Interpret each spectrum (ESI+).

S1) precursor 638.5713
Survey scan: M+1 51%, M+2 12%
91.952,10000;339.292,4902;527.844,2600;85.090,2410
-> Best ion formula, uncertain: C39H76NO5+. Some main peaks are unassigned, so the spectrum may be mixed. Eluted at 14.7 min. CE 27.5.

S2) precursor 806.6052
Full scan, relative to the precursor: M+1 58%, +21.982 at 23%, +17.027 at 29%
184.074,10000 C5H15NO4P+;71.086,7451 C5H11+;85.101,6870 C6H13+;57.070,6714 C4H9+;57.034,3745 C3H5O+;91.949,3254;91.955,3037;665.588,2147 C45H77O3+;667.916,1940;202.881,1932;412.465,1862;239.018,1661;397.358,1624;61.075,1598;513.291,1553;296.792,1539;71.887,1510;162.844,1478;80.053,1445;76.889,1390
-> Best ion formula, uncertain: C47H85NO7P+. Class: Glycerophospholipids. A better scan would help confirm this. (p = 0.87). Eluted at 14.7 min. CE 27.5.

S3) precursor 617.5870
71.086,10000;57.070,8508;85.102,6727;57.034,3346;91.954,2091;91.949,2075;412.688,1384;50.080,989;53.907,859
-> Tentative formulas, best first: C41H77O3+, score 0.64. Top candidate: [M+H]+ of C41H76O3. Under C41H77O3+: assigned ions: 85.102 C6H13+, 71.086 C5H11+, 57.070 C4H9+, 57.034 C3H5O+. The spectrum may be mixed. Eluted at 14.7 min. CE 27.5.

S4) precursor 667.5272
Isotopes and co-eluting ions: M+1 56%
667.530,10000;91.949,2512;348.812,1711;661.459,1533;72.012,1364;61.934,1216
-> Reads as inorganic or metal-containing ion. (p = 0.65). Eluted at 14.7 min. CE 27.5.

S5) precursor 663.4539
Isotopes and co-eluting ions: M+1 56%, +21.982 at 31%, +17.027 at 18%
495.269,10000 C30H40O4P+;551.328,3530 C34H48O4P+;439.205,2554 C26H32O4P+;91.949,2296;91.955,2107;218.751,1289;176.972,1151;141.175,1115;278.287,1042;168.814,1039;79.008,1015;85.924,981
-> [M+H]+ of C42H63O4P, probably Tris(2,4-di-tert-butylphenyl)phosphate, CC(C)(C)c1ccc(OP(=O)(Oc2ccc(C(C)(C)C)cc2C(C)(C)C)Oc2ccc(C(C)(C)C)cc2C(C)(C)C)c(C(C)(C)C)c1. A better scan would help confirm this. (p = 0.74). Eluted at 14.7 min. CE 27.5.
Ranked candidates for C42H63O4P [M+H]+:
Tris(2,4-di-tert-butylphenyl)phosphate, CC(C)(C)c1ccc(OP(=O)(Oc2ccc(C(C)(C)C)cc2C(C)(C)C)Oc2ccc(C(C)(C)C)cc2C(C)(C)C)c(C(C)(C)C)c1, p=0.74
tris(3,5-ditert-butylphenyl) phosphate, CC(C)(C)c1cc(OP(=O)(Oc2cc(C(C)(C)C)cc(C(C)(C)C)c2)Oc2cc(C(C)(C)C)cc(C(C)(C)C)c2)cc(C(C)(C)C)c1, p=0.04
something else, p=0.22

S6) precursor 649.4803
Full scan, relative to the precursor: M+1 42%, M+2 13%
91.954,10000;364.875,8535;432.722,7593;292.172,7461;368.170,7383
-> Ion formula C37H70KO6+; adduct and structure open. Another ion of the same compound would help confirm this. Some main peaks are unassigned, so the spectrum may be mixed. Eluted at 14.7 min. CE 27.5.

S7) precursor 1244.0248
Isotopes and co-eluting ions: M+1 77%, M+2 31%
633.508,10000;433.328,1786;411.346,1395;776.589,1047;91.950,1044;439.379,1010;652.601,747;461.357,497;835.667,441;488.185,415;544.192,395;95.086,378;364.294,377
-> Ion formula C74H140NaO12+; adduct and structure open. Some main peaks are unassigned, so the spectrum may be mixed. Eluted at 14.8 min. CE 27.5.

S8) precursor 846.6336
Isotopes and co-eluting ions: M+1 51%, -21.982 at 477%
146.982,10000 C2H5NaO4P+;787.565,8477 C45H81NaO7P+ (loss of C3H9N);86.097,7144 C5H12N+;663.573,5835;91.950,4475;85.101,3533 C6H13+;71.086,3123 C5H11+;184.074,2457;433.946,1268;400.686,1180
-> Best ion formula, uncertain: C48H90NNaO7P+. The call may need more than this one scan. (p = 0.78). Eluted at 14.8 min. CE 27.5.

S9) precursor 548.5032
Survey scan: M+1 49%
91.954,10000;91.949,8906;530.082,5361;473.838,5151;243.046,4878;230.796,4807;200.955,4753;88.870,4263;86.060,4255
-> Reads as inorganic or metal-containing ion. (p = 0.65). Eluted at 14.8 min. CE 27.5.

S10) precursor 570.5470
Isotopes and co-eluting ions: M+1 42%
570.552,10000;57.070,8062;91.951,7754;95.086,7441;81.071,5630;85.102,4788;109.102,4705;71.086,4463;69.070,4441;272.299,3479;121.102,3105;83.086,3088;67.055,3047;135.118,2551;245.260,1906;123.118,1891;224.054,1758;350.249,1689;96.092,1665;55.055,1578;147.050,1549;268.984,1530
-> Unassigned. Eluted at 14.8 min. CE 27.5.

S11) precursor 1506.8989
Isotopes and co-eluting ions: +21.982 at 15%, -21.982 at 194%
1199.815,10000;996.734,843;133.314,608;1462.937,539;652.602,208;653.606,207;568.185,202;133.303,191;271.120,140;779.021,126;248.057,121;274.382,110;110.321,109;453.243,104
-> Tentatively CCCCCCCCCCCCCC=CC(O)C(COC1OC(CO)C(OC2OC(CO)C(OC3OC(CO)C(O)C(O)C3NC(C)=O)C(OC3(C(=O)O)CC(O)C(NC(=O)CO)C(C(O)C(O)CO)O3)C2O)C(O)C1O)NC(=O)CCCCCCCCCCCCCCCCCCCCCCC or a related isomer (C73H133N3O27, [M+Na]+). (p = 0.51). Eluted at 14.9 min. CE 27.5.
Ranked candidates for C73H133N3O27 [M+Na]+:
CCCCCCCCCCCCCC=CC(O)C(COC1OC(CO)C(OC2OC(CO)C(OC3OC(CO)C(O)C(O)C3NC(C)=O)C(OC3(C(=O)O)CC(O)C(NC(=O)CO)C(C(O)C(O)CO)O3)C2O)C(O)C1O)NC(=O)CCCCCCCCCCCCCCCCCCCCCCC, p=0.21
something else, p=0.79

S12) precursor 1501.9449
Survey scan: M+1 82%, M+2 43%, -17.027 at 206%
204.087,10000 C8H14NO5+;264.269,7271 C18H34N+;186.077,4858 C8H12NO4+;126.055,2201 C6H8NO2+;290.088,2136 C11H16NO8+;144.066,1758 C6H10NO3+;138.055,1537 C7H8NO2+;632.638,1370;614.620,726;252.270,609 C17H34N+;282.279,543;308.099,543 C11H18NO9+;168.066,493 C8H10NO3+;1419.265,368;794.678,366;652.603,347;366.143,312;694.933,303;169.914,295;193.558,270;148.983,269
-> Best ion formula, uncertain: C73H137N4O27+. Another ion of the same compound would help confirm this. (p = 0.80). Eluted at 14.9 min. CE 27.5.

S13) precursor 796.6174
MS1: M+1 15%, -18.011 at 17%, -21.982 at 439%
184.074,10000;91.953,3677;86.097,2233 C5H12N+;71.086,2184 C5H11+;737.551,1370 C41H79NaO7P+ (loss of C3H9N);146.982,1318 C2H5NaO4P+;733.455,1266;269.784,1065;401.204,1050;85.102,1043 C6H13+;237.173,919;61.061,759
-> Best ion formula, uncertain: C44H88NNaO7P+. Class: Glycerophospholipids. (p = 0.73). Eluted at 14.9 min. CE 27.5.

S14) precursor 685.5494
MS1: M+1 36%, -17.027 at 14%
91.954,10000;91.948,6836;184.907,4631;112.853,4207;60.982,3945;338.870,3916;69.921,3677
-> Reads as inorganic or metal-containing ion. (p = 0.65). Eluted at 14.9 min. CE 27.5.

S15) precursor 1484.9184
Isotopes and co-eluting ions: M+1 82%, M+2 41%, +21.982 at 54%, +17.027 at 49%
204.087,10000 C8H14NO5+;264.269,8447 C18H34N+;186.077,5947 C8H12NO4+;144.066,2637 C6H10NO3+;126.055,2617 C6H8NO2+;138.056,2069 C7H8NO2+;632.638,1605;290.088,1047 C11H16NO8+;168.066,845 C8H10NO3+;282.280,572 C18H36NO+;252.270,550 C17H34N+;652.597,349;614.624,315;366.140,306;1056.748,299;776.590,294;694.634,278;641.214,272;118.113,268;211.163,248;139.018,228;212.959,222
-> Tentatively CCCCCCCCCCCCCC=CC(O)C(COC1OC(CO)C(OC2OC(CO)C(OC3OC(CO)C(O)C(O)C3NC(C)=O)C(OC3(C(=O)O)CC(O)C(NC(=O)CO)C(C(O)C(O)CO)O3)C2O)C(O)C1O)NC(=O)CCCCCCCCCCCCCCCCCCCCCCC or a related isomer (C73H133N3O27, [M+H]+). Class: Sphingolipids. (p = 0.56). Eluted at 14.9 min. CE 27.5.
Ranked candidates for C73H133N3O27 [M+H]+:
CCCCCCCCCCCCCC=CC(O)C(COC1OC(CO)C(OC2OC(CO)C(OC3OC(CO)C(O)C(O)C3NC(C)=O)C(OC3(C(=O)O)CC(O)C(NC(=O)CO)C(C(O)C(O)CO)O3)C2O)C(O)C1O)NC(=O)CCCCCCCCCCCCCCCCCCCCCCC, p=0.56
something else, p=0.44

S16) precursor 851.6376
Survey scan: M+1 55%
184.074,10000;162.956,3987 C2H5KO4P+;91.950,3545;86.097,2693 C5H12N+;185.077,1279;91.956,1040;792.562,702;72.911,519
-> Probably SM 42:2;O2, C47H93N2O6P, as [M+K]+. Another ion of the same compound would help confirm this. (p = 0.78). Eluted at 14.9 min. CE 27.5.

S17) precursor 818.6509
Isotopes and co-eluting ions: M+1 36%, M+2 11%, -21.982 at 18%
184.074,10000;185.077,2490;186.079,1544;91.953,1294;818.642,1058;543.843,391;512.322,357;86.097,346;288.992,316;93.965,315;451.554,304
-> Probably PC 38:1, C46H90NO8P, as [M+H]+. What was isolated is the M+2 isotope of that ion. (p = 0.90). Eluted at 14.9 min. CE 27.5.

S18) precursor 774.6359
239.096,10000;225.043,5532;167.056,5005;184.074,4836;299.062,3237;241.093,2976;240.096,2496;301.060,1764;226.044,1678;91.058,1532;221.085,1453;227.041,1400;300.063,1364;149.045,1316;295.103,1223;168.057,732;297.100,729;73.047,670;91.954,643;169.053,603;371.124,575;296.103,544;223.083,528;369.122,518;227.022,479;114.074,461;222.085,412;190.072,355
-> Ion formula C44H89NO7P+; adduct and structure open. A better scan would help confirm this. The spectrum may be mixed. Eluted at 14.9 min. CE 27.5.

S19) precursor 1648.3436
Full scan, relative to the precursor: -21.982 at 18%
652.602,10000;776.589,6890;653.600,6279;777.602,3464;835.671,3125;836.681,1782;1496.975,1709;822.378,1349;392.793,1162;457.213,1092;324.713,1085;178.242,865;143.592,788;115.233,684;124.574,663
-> Best ion formula, uncertain: C94H186N4NaO12P2+. Another ion of the same compound would help confirm this. Some main peaks are unassigned, so the spectrum may be mixed. Eluted at 14.9 min. CE 27.5.

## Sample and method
Acquired on: Thermo Q Exactive Orbitrap
Run type: pooled QC
Run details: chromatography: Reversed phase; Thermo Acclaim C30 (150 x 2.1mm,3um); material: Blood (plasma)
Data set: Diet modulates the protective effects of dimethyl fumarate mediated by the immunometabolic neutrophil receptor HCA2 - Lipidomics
